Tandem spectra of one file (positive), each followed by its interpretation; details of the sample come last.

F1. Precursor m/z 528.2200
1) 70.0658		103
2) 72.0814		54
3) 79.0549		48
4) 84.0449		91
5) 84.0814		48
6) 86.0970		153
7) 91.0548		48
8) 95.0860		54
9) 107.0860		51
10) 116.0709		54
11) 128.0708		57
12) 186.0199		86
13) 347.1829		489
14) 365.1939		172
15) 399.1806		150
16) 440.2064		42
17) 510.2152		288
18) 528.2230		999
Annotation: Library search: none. Formula: undetermined. Low-mass fragments fit 128.0708 C6H10NO2+, 116.0709 C5H10NO2+, 107.0860 C8H11+, 95.0860 C7H11+, 91.0548 C7H7+, 86.0970 C5H12N+, 84.0814 C5H10N+, 84.0449 C4H6NO+, 79.0549 C6H7+, 72.0814 C4H10N+, 70.0658 C4H8N+. Commonly read as 86.0970 (leucine or isoleucine immonium), 84.0449 (glutamate or glutamine fragment), 70.0658 (proline immonium), though other structures fit. RT 609 s.

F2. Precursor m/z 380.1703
1) 79.0548		252 (C6H7+)
2) 88.0399		182 (C3H6NO2+)
3) 91.0547		213 (C7H7+)
4) 93.0704		999 (C7H9+)
5) 94.0737		524
6) 107.0495		185 (C7H7O+)
7) 135.0805		423 (C9H11O+)
8) 136.0840		353
9) 155.0679		213
10) 161.0597		160 (C10H9O2+)
11) 162.0633		165
12) 200.0917		173 (C9H14NO4+)
13) 201.0947		159
14) 202.1072		183 (C9H16NO4+)
15) 218.1176		434 (C13H16NO2+)
16) 219.1210		868
17) 237.1314		301
18) 363.1635		452
Annotation: Ion formula probably C19H26NO7+. Confidence 0.77. RT 609 s.

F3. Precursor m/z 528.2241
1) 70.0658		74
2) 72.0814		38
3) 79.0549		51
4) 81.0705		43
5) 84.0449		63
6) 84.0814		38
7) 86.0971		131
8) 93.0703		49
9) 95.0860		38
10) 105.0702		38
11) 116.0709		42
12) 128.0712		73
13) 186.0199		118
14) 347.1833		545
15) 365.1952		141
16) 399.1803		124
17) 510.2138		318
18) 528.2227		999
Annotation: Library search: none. Formula: undetermined. Mass differences fit H2O to 510.2138. Low-mass fragments fit 128.0712 C6H10NO2+, 116.0709 C5H10NO2+, 105.0702 C8H9+, 95.0860 C7H11+, 93.0703 C7H9+, 86.0971 C5H12N+, 84.0814 C5H10N+, 84.0449 C4H6NO+, 81.0705 C6H9+, 79.0549 C6H7+, 72.0814 C4H10N+, 70.0658 C4H8N+. Commonly read as 86.0971 (leucine or isoleucine immonium), though other structures fit. RT 610 s.

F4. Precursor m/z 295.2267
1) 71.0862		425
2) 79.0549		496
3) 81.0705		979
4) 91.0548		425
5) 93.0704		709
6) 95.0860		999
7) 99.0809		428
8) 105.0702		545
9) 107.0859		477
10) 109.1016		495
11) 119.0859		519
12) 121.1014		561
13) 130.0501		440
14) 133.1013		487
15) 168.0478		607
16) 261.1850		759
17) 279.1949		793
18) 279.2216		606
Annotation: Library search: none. Formula: undetermined. Low-mass fragments fit 133.1013 C10H13+, 121.1014 C9H13+, 119.0859 C9H11+, 109.1016 C8H13+, 107.0859 C8H11+, 105.0702 C8H9+, 99.0809 C6H11O+, 95.0860 C7H11+, 93.0704 C7H9+, 91.0548 C7H7+, 81.0705 C6H9+, 79.0549 C6H7+, 71.0862 C5H11+. Commonly read as 91.0548 (benzyl or tropylium), though other structures fit. RT 615 s.

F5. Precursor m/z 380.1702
1) 79.0549		272 (C6H7+)
2) 88.0399		200 (C3H6NO2+)
3) 91.0548		214 (C7H7+)
4) 93.0704		999 (C7H9+)
5) 94.0737		534
6) 105.0704		162 (C8H9+)
7) 107.0496		178 (C7H7O+)
8) 135.0806		387 (C9H11O+)
9) 136.0840		351
10) 161.0598		166 (C10H9O2+)
11) 162.0634		162
12) 200.0918		155 (C9H14NO4+)
13) 218.1177		398 (C13H16NO2+)
14) 219.1211		846
15) 237.1315		298
16) 267.1205		570
17) 273.1679		164
18) 363.1642		442
Annotation: Ion formula probably C19H26NO7+. Confidence 0.77. RT 619 s.

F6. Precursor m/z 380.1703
1) 79.0549		250 (C6H7+)
2) 88.0399		190 (C3H6NO2+)
3) 91.0547		221 (C7H7+)
4) 93.0704		999 (C7H9+)
5) 94.0737		551
6) 105.0703		164 (C8H9+)
7) 107.0495		218 (C7H7O+)
8) 135.0806		388 (C9H11O+)
9) 136.0840		345
10) 161.0598		172 (C10H9O2+)
11) 162.0633		171
12) 200.0919		164 (C9H14NO4+)
13) 218.1176		413 (C13H16NO2+)
14) 219.1210		886
15) 237.1313		303
16) 267.1208		172
17) 273.1677		167
18) 363.1634		426
Annotation: Ion formula probably C19H26NO7+. Confidence 0.77. RT 621 s.

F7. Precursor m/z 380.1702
1) 79.0549		244 (C6H7+)
2) 88.0399		185 (C3H6NO2+)
3) 91.0547		201 (C7H7+)
4) 93.0704		999 (C7H9+)
5) 94.0737		515
6) 105.0703		163 (C8H9+)
7) 107.0495		168 (C7H7O+)
8) 135.0806		383 (C9H11O+)
9) 136.0840		298
10) 162.0633		154
11) 180.0737		149
12) 200.0918		162 (C9H14NO4+)
13) 202.1074		162 (C9H16NO4+)
14) 218.1177		375 (C13H16NO2+)
15) 219.1210		863
16) 237.1315		300
17) 273.1680		150
18) 363.1642		427
Annotation: Ion formula probably C19H26NO7+. Confidence 0.77. RT 621 s.

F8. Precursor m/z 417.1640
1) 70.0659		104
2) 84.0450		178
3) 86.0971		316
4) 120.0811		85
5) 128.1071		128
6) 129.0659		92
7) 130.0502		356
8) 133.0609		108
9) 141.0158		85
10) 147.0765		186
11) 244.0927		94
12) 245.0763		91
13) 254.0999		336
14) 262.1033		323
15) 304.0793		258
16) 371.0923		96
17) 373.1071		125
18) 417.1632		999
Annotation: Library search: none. Formula: undetermined. Low-mass fragments fit 147.0765 C5H11N2O3+, 130.0502 C5H8NO3+, 129.0659 C5H9N2O2+, 128.1071 C7H14NO+, 120.0811 C8H10N+, 86.0971 C5H12N+, 84.0450 C4H6NO+. Commonly read as 120.0811 (phenylalanine immonium), 86.0971 (leucine or isoleucine immonium), 84.0450 (glutamate or glutamine fragment), though other structures fit. RT 622 s.

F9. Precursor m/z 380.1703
1) 79.0549		247 (C6H7+)
2) 88.0399		176 (C3H6NO2+)
3) 91.0547		188 (C7H7+)
4) 93.0704		999 (C7H9+)
5) 94.0737		510
6) 107.0495		203 (C7H7O+)
7) 135.0805		384 (C9H11O+)
8) 136.0840		306
9) 161.0598		144 (C10H9O2+)
10) 162.0632		148
11) 200.0919		154 (C9H14NO4+)
12) 202.1075		148 (C9H16NO4+)
13) 203.1107		145
14) 218.1177		373 (C13H16NO2+)
15) 219.1210		792
16) 237.1314		273
17) 273.1678		143
18) 363.1639		394
Annotation: Ion formula probably C19H26NO7+. Confidence 0.77. RT 624 s.

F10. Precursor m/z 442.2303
1) 86.0970		40 (C5H12N+)
2) 120.0811		999 (C8H10N+)
3) 162.0915		54 (C10H12NO+)
4) 182.0790		143 (C7H13NNaO3+)
5) 188.0683		151 (C9H11NNaO2+)
6) 235.1080		42 (C12H15N2O3+)
7) 253.1186		78 (C12H17N2O4+)
8) 329.1473		499 (C16H22N2NaO4+)
9) 442.2320		704 (C22H33N3NaO5+ (precursor))
Annotation: Likely formula C22H33N3O5 ([M+Na]+, ion C22H33N3NaO5+). A better scan would help confirm this. Confidence 0.87. RT 625 s.

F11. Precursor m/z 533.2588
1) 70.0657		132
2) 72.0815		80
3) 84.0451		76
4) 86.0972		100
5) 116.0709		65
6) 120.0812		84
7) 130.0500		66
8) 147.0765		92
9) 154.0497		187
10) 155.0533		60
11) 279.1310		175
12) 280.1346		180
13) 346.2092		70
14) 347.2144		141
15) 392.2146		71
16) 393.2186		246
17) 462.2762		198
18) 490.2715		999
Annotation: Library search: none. Formula: undetermined. Low-mass fragments fit 154.0497 C7H8NO3+, 147.0765 C5H11N2O3+, 130.0500 C5H8NO3+, 120.0812 C8H10N+, 116.0709 C5H10NO2+, 86.0972 C5H12N+, 84.0451 C4H6NO+, 72.0815 C4H10N+, 70.0657 C4H8N+. RT 625 s.

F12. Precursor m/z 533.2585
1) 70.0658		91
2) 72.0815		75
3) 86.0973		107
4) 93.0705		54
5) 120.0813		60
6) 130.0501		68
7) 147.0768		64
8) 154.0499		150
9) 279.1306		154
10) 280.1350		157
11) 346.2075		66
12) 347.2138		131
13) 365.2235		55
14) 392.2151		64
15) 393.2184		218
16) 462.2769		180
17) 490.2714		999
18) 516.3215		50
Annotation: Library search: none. Formula: undetermined. Low-mass fragments fit 154.0499 C7H8NO3+, 147.0768 C5H11N2O3+, 130.0501 C5H8NO3+, 120.0813 C8H10N+, 93.0705 C7H9+, 72.0815 C4H10N+, 70.0658 C4H8N+. RT 627 s.

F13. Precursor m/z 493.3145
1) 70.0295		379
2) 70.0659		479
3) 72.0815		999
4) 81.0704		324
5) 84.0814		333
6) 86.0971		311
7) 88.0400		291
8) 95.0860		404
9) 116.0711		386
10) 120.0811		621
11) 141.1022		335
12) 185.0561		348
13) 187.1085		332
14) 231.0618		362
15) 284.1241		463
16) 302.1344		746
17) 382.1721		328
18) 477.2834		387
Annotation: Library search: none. Formula: undetermined. Low-mass fragments fit 141.1022 C7H13N2O+, 120.0811 C8H10N+, 116.0711 C5H10NO2+, 95.0860 C7H11+, 88.0400 C3H6NO2+, 86.0971 C5H12N+, 84.0814 C5H10N+, 81.0704 C6H9+. Commonly read as 120.0811 (phenylalanine immonium), 86.0971 (leucine or isoleucine immonium), 84.0814 (lysine or pipecolate immonium), though other structures fit. RT 628 s.

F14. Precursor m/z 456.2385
1) 82.0658		94 (C5H8N+)
2) 84.0814		999 (C5H10N+)
3) 105.0703		135 (C8H9+)
4) 110.0604		152 (C6H8NO+)
5) 121.0651		265 (C8H9O+)
6) 143.0856		205 (C11H11+)
7) 145.0650		92 (C10H9O+)
8) 145.1011		86 (C11H13+)
9) 157.1013		102 (C12H13+)
10) 171.1169		295 (C13H15+)
11) 185.1326		159 (C14H17+)
12) 213.1275		252 (C15H17O+)
13) 230.1539		112 (C15H20NO+)
14) 231.1380		335 (C15H19O2+)
15) 232.1336		80 (C14H18NO2+)
16) 256.1332		188 (C16H18NO2+)
17) 274.1439		96 (C16H20NO3+)
18) 412.1774		85 (C23H26NO6+)
Annotation: Ion formula C26H34NO6+; adduct and structure open. A better scan would help confirm this. Confidence 0.93. RT 630 s.

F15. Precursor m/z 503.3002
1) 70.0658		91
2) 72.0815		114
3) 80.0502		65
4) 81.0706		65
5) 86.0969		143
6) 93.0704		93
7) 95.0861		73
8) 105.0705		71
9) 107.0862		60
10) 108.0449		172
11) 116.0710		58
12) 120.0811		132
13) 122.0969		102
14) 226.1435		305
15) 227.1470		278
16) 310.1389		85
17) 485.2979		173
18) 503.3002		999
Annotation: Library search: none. Formula: undetermined. Low-mass fragments fit 122.0969 C8H12N+, 120.0811 C8H10N+, 116.0710 C5H10NO2+, 108.0449 C6H6NO+, 107.0862 C8H11+, 105.0705 C8H9+, 95.0861 C7H11+, 93.0704 C7H9+, 86.0969 C5H12N+, 81.0706 C6H9+, 80.0502 C5H6N+, 72.0815 C4H10N+, 70.0658 C4H8N+. Commonly read as 120.0811 (phenylalanine immonium), 86.0969 (leucine or isoleucine immonium), 70.0658 (proline immonium), though other structures fit. RT 634 s.

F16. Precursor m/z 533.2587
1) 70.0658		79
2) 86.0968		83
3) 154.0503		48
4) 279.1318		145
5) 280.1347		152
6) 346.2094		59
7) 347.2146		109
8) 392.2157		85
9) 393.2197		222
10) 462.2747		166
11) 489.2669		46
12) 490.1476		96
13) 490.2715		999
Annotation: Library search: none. Formula: undetermined. Low-mass fragments fit 86.0968 C5H12N+, 70.0658 C4H8N+. RT 635 s.

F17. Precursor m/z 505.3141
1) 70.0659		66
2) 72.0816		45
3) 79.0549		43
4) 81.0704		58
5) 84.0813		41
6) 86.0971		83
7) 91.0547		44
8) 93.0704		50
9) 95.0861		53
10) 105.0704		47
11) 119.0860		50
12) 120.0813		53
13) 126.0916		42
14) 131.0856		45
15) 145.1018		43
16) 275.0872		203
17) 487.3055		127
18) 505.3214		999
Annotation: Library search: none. Formula: undetermined. Mass differences fit H2O to 487.3055. Low-mass fragments fit 145.1018 C11H13+, 131.0856 C10H11+, 126.0916 C7H12NO+, 120.0813 C8H10N+, 119.0860 C9H11+, 105.0704 C8H9+, 95.0861 C7H11+, 93.0704 C7H9+, 91.0547 C7H7+, 86.0971 C5H12N+, 84.0813 C5H10N+, 81.0704 C6H9+, 79.0549 C6H7+. Commonly read as 120.0813 (phenylalanine immonium), 91.0547 (benzyl or tropylium), 86.0971 (leucine or isoleucine immonium), though other structures fit. RT 638 s.

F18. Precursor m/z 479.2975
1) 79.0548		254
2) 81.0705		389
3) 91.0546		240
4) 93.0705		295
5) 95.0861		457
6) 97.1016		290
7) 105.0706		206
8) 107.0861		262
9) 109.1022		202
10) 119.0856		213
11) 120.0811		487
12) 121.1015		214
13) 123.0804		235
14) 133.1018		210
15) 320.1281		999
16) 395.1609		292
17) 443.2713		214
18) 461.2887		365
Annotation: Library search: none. Formula: undetermined. Mass differences fit H2O to 461.2887. Low-mass fragments fit 133.1018 C10H13+, 123.0804 C8H11O+, 121.1015 C9H13+, 120.0811 C8H10N+, 119.0856 C9H11+, 107.0861 C8H11+, 105.0706 C8H9+, 97.1016 C7H13+, 95.0861 C7H11+, 93.0705 C7H9+, 91.0546 C7H7+, 81.0705 C6H9+, 79.0548 C6H7+. Commonly read as 120.0811 (phenylalanine immonium), 91.0546 (benzyl or tropylium), though other structures fit. RT 644 s.

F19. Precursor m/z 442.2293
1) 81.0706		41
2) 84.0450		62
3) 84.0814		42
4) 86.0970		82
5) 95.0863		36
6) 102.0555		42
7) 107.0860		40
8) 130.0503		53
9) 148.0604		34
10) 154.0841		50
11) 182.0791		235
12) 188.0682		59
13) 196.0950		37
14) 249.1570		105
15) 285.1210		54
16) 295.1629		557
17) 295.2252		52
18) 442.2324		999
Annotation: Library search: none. Formula: undetermined. Low-mass fragments fit 130.0503 C5H8NO3+, 107.0860 C8H11+, 102.0555 C4H8NO2+, 95.0863 C7H11+, 86.0970 C5H12N+, 84.0814 C5H10N+, 84.0450 C4H6NO+. RT 645 s.

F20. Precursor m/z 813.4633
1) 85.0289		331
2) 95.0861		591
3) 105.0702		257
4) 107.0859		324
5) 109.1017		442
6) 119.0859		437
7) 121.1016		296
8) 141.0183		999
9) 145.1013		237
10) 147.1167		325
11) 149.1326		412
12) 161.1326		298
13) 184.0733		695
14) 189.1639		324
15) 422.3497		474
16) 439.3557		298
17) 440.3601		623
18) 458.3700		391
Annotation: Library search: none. Formula: undetermined. Low-mass fragments fit 161.1326 C12H17+, 149.1326 C11H17+, 147.1167 C11H15+, 145.1013 C11H13+, 121.1016 C9H13+, 119.0859 C9H11+, 109.1017 C8H13+, 107.0859 C8H11+, 105.0702 C8H9+, 95.0861 C7H11+, 85.0289 C4H5O2+. RT 649 s.

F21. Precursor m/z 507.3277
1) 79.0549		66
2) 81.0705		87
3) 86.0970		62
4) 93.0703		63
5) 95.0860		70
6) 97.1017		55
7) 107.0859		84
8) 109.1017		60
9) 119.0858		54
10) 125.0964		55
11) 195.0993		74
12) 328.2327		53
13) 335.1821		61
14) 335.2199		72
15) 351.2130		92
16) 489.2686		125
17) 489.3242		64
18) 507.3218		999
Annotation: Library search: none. Formula: undetermined. Low-mass fragments fit 125.0964 C8H13O+, 119.0858 C9H11+, 109.1017 C8H13+, 107.0859 C8H11+, 97.1017 C7H13+, 95.0860 C7H11+, 93.0703 C7H9+, 86.0970 C5H12N+, 81.0705 C6H9+, 79.0549 C6H7+. Commonly read as 86.0970 (leucine or isoleucine immonium), though other structures fit. RT 650 s.

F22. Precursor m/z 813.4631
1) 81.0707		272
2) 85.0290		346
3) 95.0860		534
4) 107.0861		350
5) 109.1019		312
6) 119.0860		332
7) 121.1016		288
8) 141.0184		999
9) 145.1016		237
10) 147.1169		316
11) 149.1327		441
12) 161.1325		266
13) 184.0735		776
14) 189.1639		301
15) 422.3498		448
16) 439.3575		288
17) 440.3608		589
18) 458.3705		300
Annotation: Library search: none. Formula: undetermined. Low-mass fragments fit 161.1325 C12H17+, 149.1327 C11H17+, 147.1169 C11H15+, 145.1016 C11H13+, 141.0184 C6H5O4+, 121.1016 C9H13+, 119.0860 C9H11+, 109.1019 C8H13+, 107.0861 C8H11+, 95.0860 C7H11+, 85.0290 C4H5O2+. RT 650 s.

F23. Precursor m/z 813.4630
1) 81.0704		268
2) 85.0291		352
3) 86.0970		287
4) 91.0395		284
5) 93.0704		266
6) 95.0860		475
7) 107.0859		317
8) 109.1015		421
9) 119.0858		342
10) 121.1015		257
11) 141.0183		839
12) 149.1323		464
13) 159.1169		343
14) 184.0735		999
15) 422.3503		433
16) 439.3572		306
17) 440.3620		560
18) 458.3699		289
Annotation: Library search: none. Formula: undetermined. Low-mass fragments fit 159.1169 C12H15+, 149.1323 C11H17+, 121.1015 C9H13+, 119.0858 C9H11+, 109.1015 C8H13+, 107.0859 C8H11+, 95.0860 C7H11+, 93.0704 C7H9+, 91.0395 C3H7O3+, 86.0970 C5H12N+, 85.0291 C4H5O2+, 81.0704 C6H9+. RT 651 s.

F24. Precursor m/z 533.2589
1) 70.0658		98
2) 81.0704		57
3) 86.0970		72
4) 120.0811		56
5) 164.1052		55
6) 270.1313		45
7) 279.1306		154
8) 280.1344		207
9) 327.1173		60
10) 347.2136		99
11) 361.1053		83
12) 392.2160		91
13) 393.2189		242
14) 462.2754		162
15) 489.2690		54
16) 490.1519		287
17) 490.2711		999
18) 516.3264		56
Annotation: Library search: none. Formula: undetermined. Low-mass fragments fit 120.0811 C8H10N+, 86.0970 C5H12N+, 81.0704 C6H9+, 70.0658 C4H8N+. RT 651 s.

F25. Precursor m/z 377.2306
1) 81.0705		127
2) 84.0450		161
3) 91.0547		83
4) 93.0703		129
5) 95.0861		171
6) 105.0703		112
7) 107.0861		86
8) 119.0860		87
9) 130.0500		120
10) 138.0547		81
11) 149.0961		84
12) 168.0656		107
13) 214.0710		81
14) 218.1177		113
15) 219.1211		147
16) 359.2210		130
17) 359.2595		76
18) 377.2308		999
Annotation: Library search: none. Formula: undetermined. Mass differences fit H2O to 359.2210. Low-mass fragments fit 168.0656 C8H10NO3+, 149.0961 C10H13O+, 130.0500 C5H8NO3+, 119.0860 C9H11+, 107.0861 C8H11+, 105.0703 C8H9+, 95.0861 C7H11+, 93.0703 C7H9+, 91.0547 C7H7+, 84.0450 C4H6NO+, 81.0705 C6H9+. Commonly read as 91.0547 (benzyl or tropylium), 84.0450 (glutamate or glutamine fragment), though other structures fit. RT 651 s.

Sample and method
Organism: Streptomyces pratensis
Acquired on: Q Exactive
Run details: medium: SY; genotype: wild type; extract: PBS
Title: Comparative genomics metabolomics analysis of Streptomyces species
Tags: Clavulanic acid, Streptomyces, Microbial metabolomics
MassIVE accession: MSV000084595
